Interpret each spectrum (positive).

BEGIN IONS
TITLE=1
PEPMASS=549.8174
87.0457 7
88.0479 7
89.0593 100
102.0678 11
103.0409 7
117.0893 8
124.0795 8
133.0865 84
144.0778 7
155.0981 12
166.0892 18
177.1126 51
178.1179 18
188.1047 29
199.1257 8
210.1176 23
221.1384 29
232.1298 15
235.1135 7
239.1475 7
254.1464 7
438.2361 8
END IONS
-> Fragments with one fitting formula: 89.0593 C4H9O2+. Possible markers: 89.0593 (polyethylene glycol unit). Observed at 3.6 min.

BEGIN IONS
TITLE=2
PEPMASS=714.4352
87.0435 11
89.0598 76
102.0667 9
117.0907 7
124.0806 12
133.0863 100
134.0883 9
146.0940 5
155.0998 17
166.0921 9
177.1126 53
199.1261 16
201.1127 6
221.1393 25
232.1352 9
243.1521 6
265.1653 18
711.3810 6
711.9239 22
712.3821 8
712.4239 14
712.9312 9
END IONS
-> Fragments with one fitting formula: 89.0598 C4H9O2+, 87.0435 C4H7O2+. Possible markers: 89.0598 (polyethylene glycol unit). Observed at 3.8 min.

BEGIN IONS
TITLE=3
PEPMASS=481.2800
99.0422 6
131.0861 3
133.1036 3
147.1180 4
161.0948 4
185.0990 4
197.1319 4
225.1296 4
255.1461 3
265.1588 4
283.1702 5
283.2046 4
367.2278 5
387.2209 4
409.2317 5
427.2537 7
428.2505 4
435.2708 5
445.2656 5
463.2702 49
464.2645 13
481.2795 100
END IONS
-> Best ion formula, uncertain: C26H41O8+. Another ion of the same compound would help confirm this. Observed at 3.9 min.
Peak assignments: 131.0861 C10H11+; 197.1319 C15H17+; 283.2046 C20H27O+; 367.2278 C24H31O3+; 463.2702 C26H39O7+ (H2O lost); 481.2795 C26H41O8+ precursor

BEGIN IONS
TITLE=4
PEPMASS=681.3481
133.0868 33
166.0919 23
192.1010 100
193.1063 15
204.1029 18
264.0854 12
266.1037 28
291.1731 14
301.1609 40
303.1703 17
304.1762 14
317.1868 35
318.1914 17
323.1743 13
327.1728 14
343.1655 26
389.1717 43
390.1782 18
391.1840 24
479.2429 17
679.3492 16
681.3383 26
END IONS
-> Best ion formula, uncertain: C34H50N4NaO9+. Another ion of the same compound would help confirm this. Observed at 4.0 min.
Peak assignments: 192.1010 C9H12N4O+•; 204.1029 C12H14NO2+; 266.1037 C13H16NO5+; 303.1703 C17H23N2O3+; 304.1762 C14H26NO6+; 327.1728 C22H24NaO+; 390.1782 C21H25N3NaO3+

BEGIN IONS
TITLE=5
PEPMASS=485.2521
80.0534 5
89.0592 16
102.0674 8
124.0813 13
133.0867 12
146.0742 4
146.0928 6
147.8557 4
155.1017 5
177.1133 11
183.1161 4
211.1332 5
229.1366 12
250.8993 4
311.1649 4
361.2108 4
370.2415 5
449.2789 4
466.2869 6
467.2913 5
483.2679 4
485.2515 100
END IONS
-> Best ion formula, uncertain: C26H38NaO7+. Another ion of the same compound would help confirm this. Observed at 4.0 min.

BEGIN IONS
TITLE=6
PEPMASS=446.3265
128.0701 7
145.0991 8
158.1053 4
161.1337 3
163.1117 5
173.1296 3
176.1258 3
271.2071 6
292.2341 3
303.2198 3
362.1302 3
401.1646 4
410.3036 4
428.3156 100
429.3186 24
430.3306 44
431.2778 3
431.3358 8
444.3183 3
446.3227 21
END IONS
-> Ion formula C27H44NO4+; adduct and structure open. This scan alone may not settle the call. Observed at 4.0 min.
Peak assignments: 128.0701 C6H10NO2+; 163.1117 C11H15O+; 271.2071 C19H27O+; 410.3036 C27H40NO2+ (2 H2O lost); 428.3156 C27H42NO3+ (H2O lost)

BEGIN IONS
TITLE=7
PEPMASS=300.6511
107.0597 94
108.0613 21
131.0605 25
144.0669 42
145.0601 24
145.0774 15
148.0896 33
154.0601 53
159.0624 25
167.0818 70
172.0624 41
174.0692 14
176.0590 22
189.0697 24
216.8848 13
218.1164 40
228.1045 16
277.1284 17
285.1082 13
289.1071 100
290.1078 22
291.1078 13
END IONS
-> Not annotated. Observed at 4.1 min.

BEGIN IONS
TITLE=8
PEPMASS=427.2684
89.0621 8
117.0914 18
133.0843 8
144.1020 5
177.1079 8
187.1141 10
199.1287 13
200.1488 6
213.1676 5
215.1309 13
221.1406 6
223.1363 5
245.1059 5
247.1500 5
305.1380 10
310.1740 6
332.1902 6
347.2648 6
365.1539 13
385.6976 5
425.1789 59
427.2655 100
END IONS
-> Fragments with one fitting formula: 144.1020 C7H14NO2+, 117.0914 C6H13O2+. Observed at 4.1 min.

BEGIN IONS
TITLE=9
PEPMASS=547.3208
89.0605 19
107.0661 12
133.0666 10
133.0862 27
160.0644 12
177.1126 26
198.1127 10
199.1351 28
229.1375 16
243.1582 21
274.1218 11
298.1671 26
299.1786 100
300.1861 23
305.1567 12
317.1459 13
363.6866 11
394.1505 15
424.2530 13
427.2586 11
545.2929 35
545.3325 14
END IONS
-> Fragments with one fitting formula: 89.0605 C4H9O2+. Possible markers: 89.0605 (polyethylene glycol unit). Observed at 4.1 min.

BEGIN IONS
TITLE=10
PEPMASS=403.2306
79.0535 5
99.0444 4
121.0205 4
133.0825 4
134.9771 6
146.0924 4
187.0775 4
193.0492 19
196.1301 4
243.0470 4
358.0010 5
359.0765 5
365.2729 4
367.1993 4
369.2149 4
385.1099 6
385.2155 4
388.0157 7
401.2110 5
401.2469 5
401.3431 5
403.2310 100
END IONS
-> Best ion formula, uncertain: C24H35O3S+. This scan alone may not settle the call. Observed at 4.2 min.

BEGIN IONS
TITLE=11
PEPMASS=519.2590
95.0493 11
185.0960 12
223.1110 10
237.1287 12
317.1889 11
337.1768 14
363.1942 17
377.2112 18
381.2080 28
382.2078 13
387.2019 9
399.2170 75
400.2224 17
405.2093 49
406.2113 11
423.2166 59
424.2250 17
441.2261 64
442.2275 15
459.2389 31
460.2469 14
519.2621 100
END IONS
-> Likely formula C28H38O9 ([M+H]+, ion C28H39O9+). Observed at 4.3 min.
Peak assignments: 95.0493 C6H7O+; 185.0960 C13H13O+; 223.1110 C16H15O+; 237.1287 C17H17O+; 377.2112 C25H29O3+; 381.2080 C24H29O4+; 387.2019 C19H31O8+; 399.2170 C24H31O5+; 423.2166 C26H31O5+ (C2H8O4 lost); 424.2250 C26H32O5+•; 441.2261 C26H33O6+ (C2H6O3 lost); 459.2389 C26H35O7+ (C2H4O2 lost); 460.2469 C26H36O7+•; 519.2621 C28H39O9+ precursor

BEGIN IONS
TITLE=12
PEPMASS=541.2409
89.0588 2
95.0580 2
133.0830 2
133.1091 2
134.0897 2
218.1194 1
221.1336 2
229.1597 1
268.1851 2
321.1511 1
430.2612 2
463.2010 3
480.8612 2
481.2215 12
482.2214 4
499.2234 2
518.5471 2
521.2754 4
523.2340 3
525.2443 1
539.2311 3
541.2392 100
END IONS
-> Best ion formula, uncertain: C28H38NaO9+. Observed at 4.3 min.

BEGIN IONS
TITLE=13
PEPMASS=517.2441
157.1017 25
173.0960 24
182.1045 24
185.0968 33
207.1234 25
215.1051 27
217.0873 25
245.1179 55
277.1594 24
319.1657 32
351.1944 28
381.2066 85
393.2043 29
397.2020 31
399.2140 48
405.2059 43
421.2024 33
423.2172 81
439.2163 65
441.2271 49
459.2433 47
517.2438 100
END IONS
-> Best ion formula, uncertain: C28H37O9+. Observed at 4.3 min.
Structure candidates for C28H36O9 [M+H]+, most likely first: CC(=O)OC1CC(O)C23COC(O)C1(C)C2CC(O)C1(C)C2C(=O)CC(c4ccoc4)C2(C)CC(=O)C13: 19%; CC12CCC3C(CCC4(O)CC(OC(=O)CCC(=O)O)CCC34C=O)C1(O)CCC2c1ccc(=O)oc1: 3%; something else: 78%
Peak assignments: 157.1017 C12H13+; 173.0960 C12H13O+; 185.0968 C13H13O+; 207.1234 C9H19O5+; 245.1179 C15H17O3+; 277.1594 C20H21O+; 351.1944 C23H27O3+; 381.2066 C24H29O4+; 393.2043 C25H29O4+; 397.2020 C24H29O5+; 405.2059 C26H29O4+; 421.2024 C26H29O5+ (C2H8O4 lost); 423.2172 C26H31O5+ (C2H6O4 lost); 441.2271 C26H33O6+ (C2H4O3 lost); 517.2438 C28H37O9+ precursor

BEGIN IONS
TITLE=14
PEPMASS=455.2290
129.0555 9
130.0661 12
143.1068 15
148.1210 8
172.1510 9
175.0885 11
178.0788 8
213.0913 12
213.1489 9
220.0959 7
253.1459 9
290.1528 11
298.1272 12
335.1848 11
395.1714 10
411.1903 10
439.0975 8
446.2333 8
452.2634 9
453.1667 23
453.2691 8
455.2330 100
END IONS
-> Fragments with one fitting formula: 143.1068 C8H15O2+, 129.0555 C6H9O3+. Observed at 4.5 min.

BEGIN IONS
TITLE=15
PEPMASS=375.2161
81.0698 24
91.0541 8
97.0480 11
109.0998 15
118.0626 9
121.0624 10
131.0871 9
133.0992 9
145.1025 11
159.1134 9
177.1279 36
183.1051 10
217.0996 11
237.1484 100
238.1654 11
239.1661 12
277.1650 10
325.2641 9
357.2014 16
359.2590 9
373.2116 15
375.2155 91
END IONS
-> Best ion formula, uncertain: C22H31O5+. This scan alone may not settle the call. Observed at 4.6 min.
Peak assignments: 81.0698 C6H9+; 91.0541 C7H7+; 177.1279 C12H17O+; 237.1484 C14H21O3+; 375.2155 C22H31O5+ precursor

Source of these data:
Organism: Homo sapiens
Acquired on: maXis impact HD
Study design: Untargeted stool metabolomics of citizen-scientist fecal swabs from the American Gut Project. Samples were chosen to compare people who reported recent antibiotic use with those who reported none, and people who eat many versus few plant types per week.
Extract: 90% ethanol-water
Method: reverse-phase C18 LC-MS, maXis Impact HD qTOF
Material: stool (fecal swab)
Dataset: American Gut Phase 1 - Metabolomics
